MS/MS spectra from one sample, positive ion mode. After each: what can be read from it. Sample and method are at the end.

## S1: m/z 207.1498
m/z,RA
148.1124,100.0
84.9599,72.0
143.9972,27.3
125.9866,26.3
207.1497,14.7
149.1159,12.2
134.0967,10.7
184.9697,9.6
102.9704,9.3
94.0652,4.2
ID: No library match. Formula: undetermined. Low-mass fragments fit 148.1124 C10H14N+, 134.0967 C9H12N+. Retention 2.4 min.

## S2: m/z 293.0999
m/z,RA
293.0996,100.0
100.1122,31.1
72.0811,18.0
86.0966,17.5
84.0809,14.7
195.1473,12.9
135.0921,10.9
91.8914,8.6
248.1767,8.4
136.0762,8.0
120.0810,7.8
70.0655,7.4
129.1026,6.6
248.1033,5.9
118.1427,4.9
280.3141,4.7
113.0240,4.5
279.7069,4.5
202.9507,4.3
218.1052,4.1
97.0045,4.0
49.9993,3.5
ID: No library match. Formula: undetermined. Low-mass fragments fit 136.0762 C8H10NO+, 135.0921 C8H11N2+, 129.1026 C6H13N2O+, 120.0810 C8H10N+, 113.0240 C5H5O3+, 100.1122 C6H14N+, 86.0966 C5H12N+, 84.0809 C5H10N+, 72.0811 C4H10N+, 70.0655 C4H8N+. Possible markers: 136.0762 (tyrosine immonium), 120.0810 (phenylalanine immonium), 86.0966 (leucine or isoleucine immonium). Retention 2.4 min.

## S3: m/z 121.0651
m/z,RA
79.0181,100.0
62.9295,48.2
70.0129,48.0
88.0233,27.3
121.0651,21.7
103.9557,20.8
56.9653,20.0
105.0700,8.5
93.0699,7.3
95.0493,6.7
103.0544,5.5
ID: Composition C8H9O+; not identified further. Possibly formed in the source. Some main peaks are unassigned, so the spectrum may be mixed. Retention 2.3 min.

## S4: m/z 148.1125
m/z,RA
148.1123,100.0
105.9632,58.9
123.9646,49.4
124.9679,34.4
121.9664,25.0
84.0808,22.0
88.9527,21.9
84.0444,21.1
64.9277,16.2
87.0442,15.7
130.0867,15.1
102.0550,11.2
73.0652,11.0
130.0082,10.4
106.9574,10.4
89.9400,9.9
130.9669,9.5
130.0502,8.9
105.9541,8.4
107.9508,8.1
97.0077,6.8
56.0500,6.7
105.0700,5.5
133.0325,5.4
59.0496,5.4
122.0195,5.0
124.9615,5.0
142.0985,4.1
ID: Ion formula probably C10H14N+. Possibly formed in the source. Some main peaks are unassigned, so the spectrum may be mixed. Retention 2.4 min.

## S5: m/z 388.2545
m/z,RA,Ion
89.0598,100.0,C4H9O2+ (*CCOCCO)
133.0863,68.8,C6H13O3+ (*CCOCCOCCO)
371.2279,22.2,C16H35O9+ (loss of NH3)
177.1125,18.8,C8H17O4+ (*CCOCCOCCOCCO)
86.0966,17.7,
116.0707,5.4,
134.0896,4.5,
189.1237,4.2,
ID: Likely Octaethylene glycol, OCCOCCOCCOCCOCCOCCOCCOCCO (C16H34O9, [M+NH4]+). Class: Organooxygen compounds. Confidence 0.88. Retention 2.4 min.
Chance of each structure for C16H34O9 [M+NH4]+: Octaethylene glycol, OCCOCCOCCOCCOCCOCCOCCOCCO, p=88%; other, p=12%

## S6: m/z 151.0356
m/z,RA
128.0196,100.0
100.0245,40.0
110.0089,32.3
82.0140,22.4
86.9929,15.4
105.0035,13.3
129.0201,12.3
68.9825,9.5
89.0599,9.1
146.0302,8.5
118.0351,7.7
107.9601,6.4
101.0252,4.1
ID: Reads as magnesium adduct ion (MgC5H7N2O2+). Confidence 0.79. Retention 2.3 min.

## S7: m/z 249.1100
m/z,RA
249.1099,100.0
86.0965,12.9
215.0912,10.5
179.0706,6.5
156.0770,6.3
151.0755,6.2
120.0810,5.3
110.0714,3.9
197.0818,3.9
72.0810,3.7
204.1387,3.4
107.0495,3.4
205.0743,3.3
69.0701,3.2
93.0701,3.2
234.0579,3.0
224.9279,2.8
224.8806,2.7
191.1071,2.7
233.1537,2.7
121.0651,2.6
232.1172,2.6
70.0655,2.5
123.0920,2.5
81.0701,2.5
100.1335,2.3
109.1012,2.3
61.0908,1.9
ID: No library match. Formula: undetermined. Low-mass fragments fit 156.0770 C6H10N3O2+, 123.0920 C7H11N2+, 121.0651 C8H9O+, 120.0810 C8H10N+, 110.0714 C5H8N3+, 109.1012 C8H13+, 107.0495 C7H7O+, 93.0701 C7H9+, 86.0965 C5H12N+, 81.0701 C6H9+, 72.0810 C4H10N+, 70.0655 C4H8N+, 69.0701 C5H9+. Possible markers: 120.0810 (phenylalanine immonium), 110.0714 (histidine immonium), 86.0965 (leucine or isoleucine immonium). Retention 2.3 min.

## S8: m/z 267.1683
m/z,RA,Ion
204.1387,100.0,
94.0653,51.1,C6H8N+
193.1341,41.8,C11H17N2O+ (loss of CH7NaO2)
205.1424,25.5,
136.0760,24.6,C8H10NO+
222.1495,18.8,
84.0810,18.0,C5H10N+
176.1438,14.6,C12H18N+ (loss of H6NNaO3)
122.0603,13.8,C7H8NO+
150.0552,13.7,
106.0654,12.0,C7H8N+
86.0965,11.9,C5H12N+
93.0700,10.8,C7H9+
120.0810,9.6,C8H10N+
144.0812,7.8,C10H10N+
222.1128,7.6,
105.0700,7.4,C8H9+
177.1470,6.9,
91.8919,6.8,
250.1077,6.7,
205.0977,6.5,
135.0807,6.3,C9H11O+
70.0655,6.3,C4H8N+
194.1374,5.9,
233.1542,5.1,
251.1643,5.1,
119.0856,5.0,C9H11+
89.0598,4.9,
ID: Ion C12H24N2NaO3+, likely [M+Na]+ of C12H24N2O3; structure open. Class: Carboxylic acids and derivatives. This scan alone may not settle the call. Confidence 0.71. Retention 2.3 min.
Chance of each structure for C12H24N2O3 [M+Na]+: Leucylleucine, CC(C)CC(N)C(=O)NC(CC(C)C)C(=O)O, p=11%; H-Ile-Leu-OH, CCC(C)C(N)C(=O)NC(CC(C)C)C(=O)O, p=8%; Isoleucylisoleucine, CCC(C)C(N)C(=O)NC(C(=O)O)C(C)CC, p=5%; H-Leu-Ile-OH, CCC(C)C(NC(=O)C(N)CC(C)C)C(=O)O, p=3%; other, p=73%

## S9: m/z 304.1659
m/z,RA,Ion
159.0918,100.0,C10H11N2+
144.1022,93.8,C7H14NO2+
287.1392,69.8,C16H19N2O3+ (loss of NH3)
72.0811,52.0,C4H10N+
188.0709,43.9,C11H10NO2+
144.0811,42.6,C10H10N+
205.0976,28.1,C11H13N2O2+ (loss of C5H9NO)
269.1747,27.4,
170.0602,24.9,C11H8NO+
132.0812,24.7,C9H10N+
130.0654,20.5,C9H8N+
304.1657,20.4,precursor
86.0966,17.3,C5H12N+
160.0950,13.5,
116.0708,12.8,C5H10NO2+
288.1429,12.4,
145.1057,12.0,
90.9767,9.4,
70.0655,9.2,C4H8N+
84.0810,8.3,C5H10N+
259.1442,8.2,C15H19N2O2+ (loss of CH3NO)
189.0746,7.3,
233.1538,7.3,C15H21O2+ (loss of CHN3O)
98.0965,7.1,C6H12N+
202.1081,7.0,
251.1642,6.8,
132.1021,6.2,C6H14NO2+
60.0449,5.8,C2H6NO+
ID: [M+H]+ of C16H21N3O3; probably Val-trp, CC(C)C(N)C(=O)NC(Cc1c[nH]c2ccccc12)C(=O)O or a near isomer. Class: Carboxylic acids and derivatives. Confidence 0.71. Retention 2.4 min.
Chance of each structure for C16H21N3O3 [M+H]+: Val-trp, CC(C)C(N)C(=O)NC(Cc1c[nH]c2ccccc12)C(=O)O, p=71%; tryptophylvaline, CC(C)C(NC(=O)C(N)Cc1c[nH]c2ccccc12)C(=O)O, p=4%; 2-(2-aminopentanoylamino)-3-(1H-indol-3-yl)propanoic acid, CCCC(N)C(=O)NC(Cc1c[nH]c2ccccc12)C(=O)O, p=3%; other, p=22%

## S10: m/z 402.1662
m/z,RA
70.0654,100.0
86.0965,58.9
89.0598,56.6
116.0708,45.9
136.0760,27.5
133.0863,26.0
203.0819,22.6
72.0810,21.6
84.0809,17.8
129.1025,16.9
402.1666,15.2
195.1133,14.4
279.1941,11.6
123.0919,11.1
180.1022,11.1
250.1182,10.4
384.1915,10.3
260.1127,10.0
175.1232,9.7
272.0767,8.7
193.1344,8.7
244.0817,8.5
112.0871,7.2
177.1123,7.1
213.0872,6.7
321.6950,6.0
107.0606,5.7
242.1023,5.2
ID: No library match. Formula candidates: C20H24N3O6+ (90% of fragment height). If right, neutral C20H23N3O6, [M+H]+. Assuming C20H24N3O6+: main product ions: 260.1127 C11H18NO6+, 250.1182 C12H16N3O3+, 244.0817 C10H14NO6+, 242.1023 C11H16NO5+, 213.0872 C9H13N2O4+, 203.0819 C11H11N2O2+, 195.1133 C10H15N2O2+, 193.1344 C11H17N2O+, 180.1022 C10H14NO2+, 177.1123 C8H17O4+, 175.1232 C11H15N2+, 136.0760 C8H10NO+, 133.0863 C6H13O3+, 129.1025 C6H13N2O+, 123.0919 C7H11N2+, 116.0708 C5H10NO2+, 112.0871 C5H10N3+, 107.0606 C6H7N2+, 89.0598 C4H9O2+, 86.0965 C5H12N+, 84.0809 C5H10N+, 72.0810 C4H10N+, 70.0654 C4H8N+. Retention 2.5 min.

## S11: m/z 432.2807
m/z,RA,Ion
89.0598,100.0,C4H9O2+ (*CCOCCO)
133.0863,63.6,C6H13O3+ (*CCOCCOCCO)
86.0965,12.6,
107.0493,11.6,C7H7O+
177.1125,11.6,C8H17O4+ (*CCOCCOCCOCCO)
85.0286,10.6,C4H5O2+
415.2549,8.6,C18H39O10+ (loss of NH3)
72.0811,8.6,
70.0654,6.7,
127.0393,6.6,C6H7O3+
134.0896,4.8,
81.0337,4.1,C5H5O+
108.0527,4.1,
84.0809,4.1,
ID: Likely Nonaethylene glycol, OCCOCCOCCOCCOCCOCCOCCOCCOCCO (C18H38O10, [M+NH4]+). Confidence 0.81. Retention 2.5 min.
Chance of each structure for C18H38O10 [M+NH4]+: Nonaethylene glycol, OCCOCCOCCOCCOCCOCCOCCOCCOCCO, p=81%; other, p=19%

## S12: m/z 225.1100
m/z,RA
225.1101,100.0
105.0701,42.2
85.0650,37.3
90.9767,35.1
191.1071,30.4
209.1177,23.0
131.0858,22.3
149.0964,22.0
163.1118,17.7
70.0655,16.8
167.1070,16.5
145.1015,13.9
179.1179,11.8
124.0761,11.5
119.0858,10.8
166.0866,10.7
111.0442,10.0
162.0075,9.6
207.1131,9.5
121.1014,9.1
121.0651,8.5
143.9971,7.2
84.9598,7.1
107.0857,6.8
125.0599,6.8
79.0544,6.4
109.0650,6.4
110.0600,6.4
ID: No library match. Formula: undetermined. Low-mass fragments fit 85.0650 C5H9O+, 70.0655 C4H8N+. Possible markers: 70.0655 (proline immonium). Retention 2.5 min.

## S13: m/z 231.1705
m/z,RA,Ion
72.0811,100.0,C4H10N+
214.1440,41.3,C11H20NO3+ (loss of NH3)
86.0965,24.6,C5H12N+
196.1338,20.0,C11H18NO2+ (loss of H2O + NH3)
132.1022,7.9,C6H14NO2+ (loss of C5H9NO)
55.0547,7.6,C4H7+
62.0605,7.0,C2H8NO+
231.1698,6.9,precursor
208.9557,5.9,
160.1529,5.4,
73.0845,4.0,
ID: Ion C11H23N2O3+, likely [M+H]+ of C11H22N2O3; structure open. Class: Carboxylic acids and derivatives. Confidence 0.97. Retention 2.6 min.
Chance of each structure for C11H22N2O3 [M+H]+: Valylleucine, CC(C)CC(NC(=O)C(N)C(C)C)C(=O)O, p=17%; ValylIsoleucine, CCC(C)C(NC(=O)C(N)C(C)C)C(=O)O, p=11%; other, p=72%

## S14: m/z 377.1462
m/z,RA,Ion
377.1463,100.0,precursor
243.0878,94.2,C12H11N4O2+
116.0708,55.1,C5H10NO2+
70.0654,40.6,C4H8N+
86.0965,30.1,C5H12N+
168.0477,28.4,
72.0811,23.8,C4H10N+
84.0810,20.3,C5H10N+
120.0810,16.8,C8H10N+
154.0866,15.6,C8H12NO2+
244.0909,15.2,
186.1241,15.1,C8H16N3O2+
176.0381,14.7,
104.0530,14.7,
211.0540,13.3,
57.0340,12.7,C3H5O+
136.0761,12.6,C8H10NO+
149.0712,12.5,C8H9N2O+
99.0442,11.8,C5H7O2+
359.0878,11.0,
165.0118,10.7,
246.0427,10.5,
69.0339,10.2,C4H5O+
358.1653,9.7,
235.1077,9.4,C12H15N2O3+
81.0336,9.0,C5H5O+
156.0659,8.3,C7H10NO3+
358.0858,7.5,
ID: Tentatively Riboflavin, Cc1cc2nc3c(=O)[nH]c(=O)nc-3n(CC(O)C(O)C(O)CO)c2cc1C (C17H20N4O6, [M+H]+). Class: Pteridines and derivatives. Confidence 0.68. Retention 2.5 min.
Chance of each structure for C17H20N4O6 [M+H]+: Riboflavin, Cc1cc2nc3c(=O)[nH]c(=O)nc-3n(CC(O)C(O)C(O)CO)c2cc1C, p=68%; Cc1cc2nc3[nH]c(=O)n(CC(O)C(O)C(O)CO)c(=O)c3nc2cc1C, p=10%; Cc1cc2nc(-c3nnco3)c(=O)n(CC(O)C(O)C(O)CO)c2cc1C, p=7%; Cc1cccc2c1nc1c(=O)n(C)c(=O)nc-1n2CC(O)C(O)C(O)CO, p=4%; other, p=11%

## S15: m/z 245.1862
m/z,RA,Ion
86.0966,100.0,C5H12N+
132.1023,31.2,C6H14NO2+
227.0851,10.8,
72.0811,6.8,C4H10N+
87.1001,5.0,
223.0278,4.5,
200.1287,4.3,C10H18NO3+ (loss of C2H7N)
69.0702,4.0,C5H9+
ID: Ion C12H25N2O3+, likely [M+H]+ of C12H24N2O3; structure open. Class: Carboxylic acids and derivatives. Confidence 0.95. Retention 2.5 min.
Chance of each structure for C12H24N2O3 [M+H]+: Leucylleucine, CC(C)CC(N)C(=O)NC(CC(C)C)C(=O)O, p=30%; H-Leu-Ile-OH, CCC(C)C(NC(=O)C(N)CC(C)C)C(=O)O, p=4%; H-Ile-Leu-OH, CCC(C)C(N)C(=O)NC(CC(C)C)C(=O)O, p=3%; other, p=63%

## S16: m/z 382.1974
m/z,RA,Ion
223.1080,100.0,C11H15N2O3+
136.0762,47.9,C8H10NO+
84.0809,33.0,C5H10N+
86.0967,21.6,C5H12N+
178.0865,14.2,C10H12NO2+
70.0654,13.5,C4H8N+
251.1033,13.1,C12H15N2O4+
87.0555,11.8,C3H7N2O+
224.1116,9.5,
195.0746,9.2,
382.1975,8.8,precursor
72.0811,8.8,C4H10N+
199.1484,8.8,C15H19+
130.0866,8.3,C6H12NO2+
120.0811,7.7,C8H10N+
191.0820,7.6,C10H11N2O2+
335.1974,6.1,
116.0709,5.8,C5H10NO2+
132.1022,5.8,C6H14NO2+
110.0715,5.7,C5H8N3+
251.1794,5.5,
286.2164,5.4,
317.1864,5.1,
340.1286,4.8,
160.0756,4.5,C10H10NO+
129.1028,4.3,C6H13N2O+
137.0797,4.1,
156.0768,4.1,C6H10N3O2+
ID: Tentatively Ser-Tyr-Ile, CCC(C)C(NC(=O)C(Cc1ccc(O)cc1)NC(=O)C(N)CO)C(=O)O or a related isomer (C18H27N3O6, [M+H]+). Confidence 0.51. Retention 2.4 min.
Chance of each structure for C18H27N3O6 [M+H]+: Ser-Tyr-Ile, CCC(C)C(NC(=O)C(Cc1ccc(O)cc1)NC(=O)C(N)CO)C(=O)O, p=17%; Ser-Tyr-Leu, CC(C)CC(NC(=O)C(Cc1ccc(O)cc1)NC(=O)C(N)CO)C(=O)O, p=13%; other, p=70%

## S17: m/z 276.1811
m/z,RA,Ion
216.1596,100.0,C11H22NO3+ (loss of C2H4O2)
276.1809,48.1,precursor
160.0759,17.4,C10H10NO+
86.0965,16.4,C5H12N+
197.1288,12.6,
146.1178,11.5,C7H16NO2+
217.1633,10.5,
198.1491,9.1,C11H20NO2+ (loss of C2H6O3)
84.0445,8.2,C4H6NO+
259.1080,7.7,
159.0920,5.4,
257.1497,5.2,
170.0604,5.1,
144.0810,4.4,C10H10N+
ID: Ion C13H26NO5+, likely [M+H]+ of C13H25NO5; structure open. Confidence 0.86. Retention 2.3 min.

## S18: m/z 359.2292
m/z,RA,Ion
86.0965,100.0,C5H12N+
201.1238,89.1,C9H17N2O3+
200.1398,88.0,C9H18N3O2+
183.1132,24.9,C9H15N2O2+
228.1344,21.0,C10H18N3O3+
155.1180,15.3,C8H15N2O+
132.1022,13.6,C6H14NO2+
229.1185,13.5,C10H17N2O4+
141.1026,12.8,C7H13N2O+
156.1020,9.9,C8H14NO2+
70.0654,8.2,C4H8N+
116.0707,5.5,C5H10NO2+
166.0863,5.1,C9H12NO2+
88.0394,4.9,C3H6NO2+
202.1275,4.5,
325.1758,4.4,
245.1859,4.2,C12H25N2O3+
87.0998,4.2,
87.0554,4.0,C3H7N2O+
ID: Tentatively Asn-Leu-Ile, CCC(C)C(NC(=O)C(CC(C)C)NC(=O)C(N)CC(N)=O)C(=O)O or a related isomer (C16H30N4O5, [M+H]+). Class: Polypeptides. Confidence 0.52. Retention 2.5 min.

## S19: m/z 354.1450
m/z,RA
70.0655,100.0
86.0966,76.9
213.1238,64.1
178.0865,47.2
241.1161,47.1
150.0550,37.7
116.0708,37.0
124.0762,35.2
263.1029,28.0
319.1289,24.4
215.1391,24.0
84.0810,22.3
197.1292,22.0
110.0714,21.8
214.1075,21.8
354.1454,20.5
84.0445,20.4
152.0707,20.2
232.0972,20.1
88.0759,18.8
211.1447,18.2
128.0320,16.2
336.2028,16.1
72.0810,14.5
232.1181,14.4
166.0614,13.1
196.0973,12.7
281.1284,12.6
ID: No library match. Formula candidates: C19H20N3O4+ (82% of fragment height). If right, neutral C19H19N3O4, [M+H]+. Assuming C19H20N3O4+: fragments: 281.1284 C17H17N2O2+, 263.1029 C13H15N2O4+, 232.0972 C13H14NO3+, 196.0973 C10H14NO3+, 178.0865 C10H12NO2+, 166.0614 C7H8N3O2+, 152.0707 C8H10NO2+, 150.0550 C8H8NO2+, 124.0762 C7H10NO+, 116.0708 C5H10NO2+, 110.0714 C5H8N3+, 88.0759 C4H10NO+, 86.0966 C5H12N+, 84.0810 C5H10N+, 84.0445 C4H6NO+, 72.0810 C4H10N+, 70.0655 C4H8N+. Retention 2.5 min.

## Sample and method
Source: Homo sapiens
MS platform: Q Exactive
Preparation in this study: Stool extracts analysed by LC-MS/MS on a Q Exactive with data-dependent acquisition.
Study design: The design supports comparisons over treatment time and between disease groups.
Run details: time: week 2; material: feces; clinical group: Crohn's disease
Title: Untargeted Metabolomics Samples UCSD
